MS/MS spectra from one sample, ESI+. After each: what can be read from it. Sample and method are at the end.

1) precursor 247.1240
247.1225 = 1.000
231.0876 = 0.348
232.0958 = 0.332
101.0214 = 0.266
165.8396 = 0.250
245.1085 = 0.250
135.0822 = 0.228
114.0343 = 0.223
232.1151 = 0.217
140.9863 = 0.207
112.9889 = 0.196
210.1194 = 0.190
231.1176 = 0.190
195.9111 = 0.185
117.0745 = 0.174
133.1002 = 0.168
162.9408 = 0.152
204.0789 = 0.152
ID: Ion formula C17H15N2+; adduct and structure open. This scan alone may not settle the call. Much of the strong signal is not assigned to this ion. Retention 5.2 min.

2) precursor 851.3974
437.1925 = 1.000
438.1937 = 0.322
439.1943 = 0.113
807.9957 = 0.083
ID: Ion formula probably C48H60NaO12+. Estimated probability 0.79. Retention 5.2 min.

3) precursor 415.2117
119.0846 = 1.000 = C9H11+
107.0872 = 0.312
209.9520 = 0.165
133.0634 = 0.162 = C9H9O+
120.0889 = 0.159
96.0198 = 0.150
111.0446 = 0.147 = C6H7O2+
172.1264 = 0.147
135.0811 = 0.145 = C9H11O+
202.1104 = 0.136
314.1673 = 0.127
117.0766 = 0.118
196.9431 = 0.116
224.8936 = 0.116
103.0560 = 0.110
284.1951 = 0.107
191.1240 = 0.098
251.1404 = 0.098 = C18H19O+ loss of C6H12O5
ID: Ion formula probably C24H31O6+. This scan alone may not settle the call. Estimated probability 0.78. Retention 5.2 min.

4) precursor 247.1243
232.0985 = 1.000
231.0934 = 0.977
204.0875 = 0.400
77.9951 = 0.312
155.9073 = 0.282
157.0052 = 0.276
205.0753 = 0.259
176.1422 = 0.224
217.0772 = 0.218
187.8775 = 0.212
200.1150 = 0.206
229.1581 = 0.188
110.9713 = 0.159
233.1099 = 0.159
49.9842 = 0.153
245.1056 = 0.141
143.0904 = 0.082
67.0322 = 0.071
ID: C17H15N2+; most likely C17H14N2 as [M+H]+. No structure assigned. Retention 5.3 min.

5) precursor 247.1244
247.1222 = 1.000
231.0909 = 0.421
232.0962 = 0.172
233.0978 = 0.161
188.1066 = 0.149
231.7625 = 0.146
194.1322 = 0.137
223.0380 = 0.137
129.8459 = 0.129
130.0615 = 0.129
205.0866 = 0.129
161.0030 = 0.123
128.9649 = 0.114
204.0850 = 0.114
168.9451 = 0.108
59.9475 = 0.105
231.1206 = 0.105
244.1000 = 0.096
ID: Ion formula probably C17H15N2+. Retention 5.4 min.

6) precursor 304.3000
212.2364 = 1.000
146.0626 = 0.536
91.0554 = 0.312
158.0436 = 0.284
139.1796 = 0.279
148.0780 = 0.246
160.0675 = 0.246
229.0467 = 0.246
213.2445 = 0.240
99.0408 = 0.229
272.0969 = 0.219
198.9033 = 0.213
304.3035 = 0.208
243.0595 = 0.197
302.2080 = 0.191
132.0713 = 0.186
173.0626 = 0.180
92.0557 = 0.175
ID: Ion formula C21H38N+; adduct and structure open. Much of the strong signal is not assigned to this ion. Retention 5.4 min.

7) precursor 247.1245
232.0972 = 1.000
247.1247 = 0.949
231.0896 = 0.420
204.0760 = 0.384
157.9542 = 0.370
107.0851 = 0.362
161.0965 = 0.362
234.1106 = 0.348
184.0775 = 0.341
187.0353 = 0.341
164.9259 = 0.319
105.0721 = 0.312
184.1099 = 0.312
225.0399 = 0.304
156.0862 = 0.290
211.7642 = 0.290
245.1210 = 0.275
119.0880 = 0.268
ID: Ion formula probably C17H15N2+. Much of the strong signal is not assigned to this ion. Retention 5.5 min.

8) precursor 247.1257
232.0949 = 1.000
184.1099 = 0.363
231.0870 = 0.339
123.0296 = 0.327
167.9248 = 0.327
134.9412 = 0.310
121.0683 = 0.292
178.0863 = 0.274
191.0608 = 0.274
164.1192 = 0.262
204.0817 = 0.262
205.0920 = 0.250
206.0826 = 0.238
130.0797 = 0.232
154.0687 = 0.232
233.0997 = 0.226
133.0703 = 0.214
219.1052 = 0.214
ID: Ion formula probably C17H15N2+. This scan alone may not settle the call. Much of the strong signal is not assigned to this ion. Retention 5.5 min.

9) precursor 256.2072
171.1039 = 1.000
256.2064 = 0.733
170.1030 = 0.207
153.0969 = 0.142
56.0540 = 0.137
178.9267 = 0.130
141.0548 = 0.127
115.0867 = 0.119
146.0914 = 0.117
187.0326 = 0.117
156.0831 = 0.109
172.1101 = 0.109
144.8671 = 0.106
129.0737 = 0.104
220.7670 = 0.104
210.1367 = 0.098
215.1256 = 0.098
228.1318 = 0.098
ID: Ion formula probably C18H26N+. Retention 5.5 min.

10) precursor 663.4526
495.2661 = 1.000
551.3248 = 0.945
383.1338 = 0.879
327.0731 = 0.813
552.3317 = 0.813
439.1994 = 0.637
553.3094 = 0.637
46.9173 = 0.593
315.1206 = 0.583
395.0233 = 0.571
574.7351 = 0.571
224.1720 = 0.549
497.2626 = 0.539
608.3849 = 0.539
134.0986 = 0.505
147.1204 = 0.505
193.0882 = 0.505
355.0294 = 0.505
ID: Ion formula probably C42H64O4P+. This scan alone may not settle the call. Much of the strong signal is not assigned to this ion. Retention 5.5 min.

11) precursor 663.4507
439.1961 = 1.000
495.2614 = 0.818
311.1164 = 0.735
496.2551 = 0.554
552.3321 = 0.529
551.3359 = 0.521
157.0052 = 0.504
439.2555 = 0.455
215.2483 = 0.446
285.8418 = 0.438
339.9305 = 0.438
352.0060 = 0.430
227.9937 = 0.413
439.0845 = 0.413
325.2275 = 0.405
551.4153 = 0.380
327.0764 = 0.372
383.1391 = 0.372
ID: Ion formula probably C42H64O4P+. This scan alone may not settle the call. Much of the strong signal is not assigned to this ion. Retention 5.6 min.

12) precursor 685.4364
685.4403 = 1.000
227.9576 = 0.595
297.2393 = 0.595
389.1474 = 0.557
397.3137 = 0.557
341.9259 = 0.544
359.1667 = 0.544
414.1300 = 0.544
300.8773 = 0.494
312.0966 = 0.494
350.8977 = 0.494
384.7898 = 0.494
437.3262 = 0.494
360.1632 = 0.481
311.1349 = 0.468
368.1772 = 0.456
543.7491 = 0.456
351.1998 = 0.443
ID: Ion formula probably C42H63NaO4P+. This ion alone may not settle the call. Much of the strong signal is not assigned to this ion. Retention 5.6 min.

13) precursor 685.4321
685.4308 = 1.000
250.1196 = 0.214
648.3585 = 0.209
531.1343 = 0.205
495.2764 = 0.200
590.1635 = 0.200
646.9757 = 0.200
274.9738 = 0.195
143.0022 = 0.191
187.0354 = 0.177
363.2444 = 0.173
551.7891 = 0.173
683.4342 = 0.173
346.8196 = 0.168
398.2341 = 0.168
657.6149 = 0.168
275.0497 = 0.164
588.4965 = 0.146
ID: Ion formula probably C42H63NaO4P+. This ion alone may not settle the call. Retention 5.6 min.

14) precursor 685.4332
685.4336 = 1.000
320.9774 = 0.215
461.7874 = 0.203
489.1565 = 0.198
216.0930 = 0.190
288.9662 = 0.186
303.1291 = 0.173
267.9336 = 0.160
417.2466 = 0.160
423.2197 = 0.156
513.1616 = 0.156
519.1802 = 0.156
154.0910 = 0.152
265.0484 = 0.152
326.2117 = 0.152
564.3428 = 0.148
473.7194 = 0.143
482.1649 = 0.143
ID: Ion formula probably C42H63NaO4P+. This ion alone may not settle the call. Retention 5.7 min.

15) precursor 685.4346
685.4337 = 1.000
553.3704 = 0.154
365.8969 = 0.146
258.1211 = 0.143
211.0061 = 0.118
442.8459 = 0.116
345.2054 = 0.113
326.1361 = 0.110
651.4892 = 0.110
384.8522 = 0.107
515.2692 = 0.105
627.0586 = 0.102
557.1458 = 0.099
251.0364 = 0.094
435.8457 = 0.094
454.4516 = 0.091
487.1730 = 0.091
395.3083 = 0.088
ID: Ion formula C42H63NaO4P+; adduct and structure open. This ion alone may not settle the call. Retention 5.7 min.

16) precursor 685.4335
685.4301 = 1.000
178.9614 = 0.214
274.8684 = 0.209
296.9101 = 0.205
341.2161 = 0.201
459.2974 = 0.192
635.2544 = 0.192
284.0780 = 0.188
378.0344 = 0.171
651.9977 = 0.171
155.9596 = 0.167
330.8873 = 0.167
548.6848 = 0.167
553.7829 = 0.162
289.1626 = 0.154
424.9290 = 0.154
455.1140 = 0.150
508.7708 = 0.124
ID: Ion formula probably C42H63NaO4P+. This ion alone may not settle the call. Much of the strong signal is not assigned to this ion. Retention 5.7 min.

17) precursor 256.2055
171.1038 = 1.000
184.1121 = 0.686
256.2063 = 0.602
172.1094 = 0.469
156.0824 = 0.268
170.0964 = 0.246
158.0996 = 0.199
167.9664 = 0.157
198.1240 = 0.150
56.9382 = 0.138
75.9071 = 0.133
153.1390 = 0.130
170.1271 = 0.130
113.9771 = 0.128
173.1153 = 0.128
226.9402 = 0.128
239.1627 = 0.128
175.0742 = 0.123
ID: Ion formula probably C18H26N+. Much of the strong signal is not assigned to this ion. Retention 5.8 min.

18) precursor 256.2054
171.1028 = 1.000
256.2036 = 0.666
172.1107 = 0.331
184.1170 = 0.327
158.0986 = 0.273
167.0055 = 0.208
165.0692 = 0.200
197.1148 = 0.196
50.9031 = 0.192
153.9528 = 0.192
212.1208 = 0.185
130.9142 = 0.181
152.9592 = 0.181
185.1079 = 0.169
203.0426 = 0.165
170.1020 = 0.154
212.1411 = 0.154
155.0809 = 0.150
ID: Ion formula probably C18H26N+. Much of the strong signal is not assigned to this ion. Retention 5.8 min.

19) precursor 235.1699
179.1065 = 1.000 = C11H15O2+ loss of C4H8
235.1678 = 0.550 = precursor
219.1413 = 0.179
91.0617 = 0.136
123.0449 = 0.134 = C7H7O2+ loss of C8H16
107.0490 = 0.108 = C7H7O+ loss of C8H16O
170.9432 = 0.073
103.0607 = 0.067
163.0753 = 0.066 = C10H11O2+ loss of C5H12
117.0707 = 0.064 = C9H9+ loss of C6H14O2
123.0695 = 0.064
118.0652 = 0.063
115.0676 = 0.062
177.0956 = 0.061
129.0694 = 0.060 = C10H9+ loss of C5H14O2
135.0461 = 0.060
178.1928 = 0.060
147.1303 = 0.057
ID: C15H23O2+; most likely C15H22O2 as [M+H]+. No structure assigned. Estimated probability 0.74. Retention 5.8 min.

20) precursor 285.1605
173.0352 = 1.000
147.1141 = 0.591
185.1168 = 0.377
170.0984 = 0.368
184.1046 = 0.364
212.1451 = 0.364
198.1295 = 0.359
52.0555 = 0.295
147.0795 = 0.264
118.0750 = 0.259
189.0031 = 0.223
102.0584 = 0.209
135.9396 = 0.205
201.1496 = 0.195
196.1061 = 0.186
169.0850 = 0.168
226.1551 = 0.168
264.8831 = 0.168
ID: Ion formula C15H26O3P+; adduct and structure open. This scan alone may not settle the call. Retention 5.9 min.

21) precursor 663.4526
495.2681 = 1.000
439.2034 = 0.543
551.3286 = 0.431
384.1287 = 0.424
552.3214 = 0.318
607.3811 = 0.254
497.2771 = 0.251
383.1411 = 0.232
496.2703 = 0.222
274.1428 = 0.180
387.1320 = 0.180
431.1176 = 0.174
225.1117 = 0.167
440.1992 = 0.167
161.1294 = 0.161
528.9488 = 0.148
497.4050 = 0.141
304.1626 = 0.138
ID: Ion formula C42H64O4P+; adduct and structure open. Much of the strong signal is not assigned to this ion. Retention 5.9 min.

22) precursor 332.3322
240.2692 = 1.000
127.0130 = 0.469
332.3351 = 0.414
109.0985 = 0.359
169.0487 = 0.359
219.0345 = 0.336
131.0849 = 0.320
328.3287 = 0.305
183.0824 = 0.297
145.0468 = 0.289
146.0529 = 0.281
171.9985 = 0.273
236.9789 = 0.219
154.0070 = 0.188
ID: Likely Benzyl-dimethyl-tetradecylammonium, CCCCCCCCCCCCCC[N+](C)(C)Cc1ccccc1 or a close isomer (C23H42N, [M]+). Much of the strong signal is not assigned to this ion. Retention 5.9 min.

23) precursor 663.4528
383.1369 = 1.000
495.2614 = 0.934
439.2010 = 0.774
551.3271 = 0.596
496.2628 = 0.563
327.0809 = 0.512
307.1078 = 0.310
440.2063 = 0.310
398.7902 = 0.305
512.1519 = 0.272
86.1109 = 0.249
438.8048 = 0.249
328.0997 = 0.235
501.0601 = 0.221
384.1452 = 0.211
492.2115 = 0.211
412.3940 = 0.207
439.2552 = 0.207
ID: Ion formula probably C42H64O4P+. Retention 5.9 min.

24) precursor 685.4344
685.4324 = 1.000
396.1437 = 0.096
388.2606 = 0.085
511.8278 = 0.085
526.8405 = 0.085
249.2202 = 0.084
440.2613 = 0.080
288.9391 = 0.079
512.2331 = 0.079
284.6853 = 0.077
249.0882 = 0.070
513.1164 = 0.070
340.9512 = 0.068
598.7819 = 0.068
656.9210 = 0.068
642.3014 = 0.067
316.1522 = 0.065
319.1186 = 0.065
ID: Ion formula C42H63NaO4P+; adduct and structure open. This ion alone may not settle the call. Retention 6.0 min.

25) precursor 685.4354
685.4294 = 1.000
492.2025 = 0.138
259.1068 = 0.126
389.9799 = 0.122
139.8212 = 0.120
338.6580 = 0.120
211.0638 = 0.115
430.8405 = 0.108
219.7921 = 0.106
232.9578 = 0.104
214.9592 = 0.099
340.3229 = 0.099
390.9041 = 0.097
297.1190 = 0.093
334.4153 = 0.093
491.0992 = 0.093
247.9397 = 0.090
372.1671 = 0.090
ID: Ion formula probably C42H63NaO4P+. This ion alone may not settle the call. Retention 6.0 min.

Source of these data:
Mass spectrometer: maXis
Extract: methanol
Run type: standard
Dose: 10 µM
Study: NIH Pharmacologically Active Library
